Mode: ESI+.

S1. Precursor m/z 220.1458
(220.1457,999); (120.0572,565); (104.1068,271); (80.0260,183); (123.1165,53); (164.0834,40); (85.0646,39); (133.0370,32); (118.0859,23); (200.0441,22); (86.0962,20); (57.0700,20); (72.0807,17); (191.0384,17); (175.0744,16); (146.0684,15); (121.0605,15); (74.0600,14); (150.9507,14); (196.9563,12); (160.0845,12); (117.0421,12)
C11H23ClNO+; most likely C11H22ClNO as [M+H]+. No structure assigned. Eluted at 0.3 min.
Chance of each structure for C11H22ClNO [M+H]+: CC1(C)CC(O)CC(C)(C)N1CCCl (in silico) 16% | none of these 84%
Assigned peaks: 80.0260 C2H7ClN+ | 85.0646 C5H9O+ | 104.1068 C5H14NO+ | 120.0572 C5H11ClN+ | 123.1165 C9H15+ (C2H8ClNO lost) | 164.0834 C7H15ClNO+ (C4H8 lost) | 220.1457 C11H23ClNO+ precursor

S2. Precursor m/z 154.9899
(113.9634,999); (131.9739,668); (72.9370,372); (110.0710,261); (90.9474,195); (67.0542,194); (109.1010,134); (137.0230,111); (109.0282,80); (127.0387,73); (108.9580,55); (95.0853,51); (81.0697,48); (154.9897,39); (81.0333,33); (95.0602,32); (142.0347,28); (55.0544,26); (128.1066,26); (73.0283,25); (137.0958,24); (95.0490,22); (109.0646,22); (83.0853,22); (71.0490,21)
Likely inorganic or metal-containing ion. Eluted at 0.2 min.

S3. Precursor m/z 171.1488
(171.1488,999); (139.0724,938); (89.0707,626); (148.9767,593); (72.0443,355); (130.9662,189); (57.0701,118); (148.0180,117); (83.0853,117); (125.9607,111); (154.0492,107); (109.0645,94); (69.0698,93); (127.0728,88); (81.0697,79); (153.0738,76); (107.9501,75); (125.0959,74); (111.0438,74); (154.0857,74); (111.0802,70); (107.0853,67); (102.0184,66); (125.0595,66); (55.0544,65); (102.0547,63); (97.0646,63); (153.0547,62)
Tentative composition C9H19N2O+. Eluted at 0.4 min.

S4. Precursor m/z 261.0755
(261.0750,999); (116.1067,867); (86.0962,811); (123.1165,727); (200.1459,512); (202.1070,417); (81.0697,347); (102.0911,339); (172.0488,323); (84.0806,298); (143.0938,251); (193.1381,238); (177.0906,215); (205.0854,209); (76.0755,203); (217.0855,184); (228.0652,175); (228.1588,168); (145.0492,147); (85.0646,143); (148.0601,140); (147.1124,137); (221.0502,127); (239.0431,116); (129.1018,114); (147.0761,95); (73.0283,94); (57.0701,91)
Precursor loses CO2 to 217.0855. Small ions: 147.0761 C5H11N2O3+, 129.1018 C6H13N2O+, 116.1067 C6H14NO+, 102.0911 C5H12NO+, 86.0962 C5H12N+, 84.0806 C5H10N+, 81.0697 C6H9+, 76.0755 C3H10NO+, 73.0283 C3H5O2+, 57.0701 C4H9+. Eluted at 0.3 min.

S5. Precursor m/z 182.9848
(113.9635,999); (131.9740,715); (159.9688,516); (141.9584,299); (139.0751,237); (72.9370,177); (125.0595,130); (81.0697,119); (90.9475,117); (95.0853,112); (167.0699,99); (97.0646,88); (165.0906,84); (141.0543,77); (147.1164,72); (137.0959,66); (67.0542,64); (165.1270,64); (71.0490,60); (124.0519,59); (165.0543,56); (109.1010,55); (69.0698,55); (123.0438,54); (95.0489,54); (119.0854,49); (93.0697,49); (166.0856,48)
Probably not a sample metabolite as such: iron adduct ion, FeC5H7N2O2+. A better scan would help confirm this. Eluted at 0.2 min.

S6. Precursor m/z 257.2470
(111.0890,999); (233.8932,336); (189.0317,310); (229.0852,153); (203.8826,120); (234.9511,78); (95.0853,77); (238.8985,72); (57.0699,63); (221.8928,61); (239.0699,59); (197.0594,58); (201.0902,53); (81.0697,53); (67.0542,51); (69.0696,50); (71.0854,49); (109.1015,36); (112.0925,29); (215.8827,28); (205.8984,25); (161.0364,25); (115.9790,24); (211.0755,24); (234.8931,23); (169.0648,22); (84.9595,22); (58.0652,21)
Tentative composition C16H33O2+. Some main peaks are unassigned, so the spectrum may be mixed. Eluted at 0.2 min.

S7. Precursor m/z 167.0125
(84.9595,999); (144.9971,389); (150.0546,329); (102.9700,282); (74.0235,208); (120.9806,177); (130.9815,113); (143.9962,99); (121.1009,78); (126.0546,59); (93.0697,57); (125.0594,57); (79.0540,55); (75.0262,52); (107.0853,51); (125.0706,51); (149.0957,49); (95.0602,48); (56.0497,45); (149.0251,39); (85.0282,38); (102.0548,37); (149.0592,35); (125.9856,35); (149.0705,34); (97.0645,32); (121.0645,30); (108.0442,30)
Likely inorganic or metal-containing ion. A better scan would help confirm this. Eluted at 0.3 min.

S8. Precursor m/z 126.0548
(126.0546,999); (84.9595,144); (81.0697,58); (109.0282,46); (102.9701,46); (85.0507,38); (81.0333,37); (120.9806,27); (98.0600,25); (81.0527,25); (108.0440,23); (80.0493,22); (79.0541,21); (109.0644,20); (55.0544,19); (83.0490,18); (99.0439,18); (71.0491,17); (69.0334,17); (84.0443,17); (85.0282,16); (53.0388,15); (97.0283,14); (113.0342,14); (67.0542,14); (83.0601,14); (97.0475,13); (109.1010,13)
Composition C6H8NO2+; not identified further. Eluted at 0.4 min.

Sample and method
Species: Alternaria
Mass spectrometer: Q Exactive
Extract: ethyl acetate
Method: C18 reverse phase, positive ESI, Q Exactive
Material: fungal culture extract
Time: 3 weeks
Title: Chemical and Genetic Fungal Diversity
MassIVE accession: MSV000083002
